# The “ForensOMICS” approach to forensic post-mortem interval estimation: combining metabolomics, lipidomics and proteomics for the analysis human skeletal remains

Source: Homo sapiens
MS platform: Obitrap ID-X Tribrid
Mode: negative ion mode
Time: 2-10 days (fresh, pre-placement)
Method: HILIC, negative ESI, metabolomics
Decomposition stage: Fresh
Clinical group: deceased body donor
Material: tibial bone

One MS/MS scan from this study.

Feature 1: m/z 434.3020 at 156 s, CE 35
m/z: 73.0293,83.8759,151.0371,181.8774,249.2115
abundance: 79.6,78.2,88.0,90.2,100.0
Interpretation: Best ion formula, uncertain: C22H45NO5P-. Another ion of the same compound would help confirm this. The spectrum may be mixed.
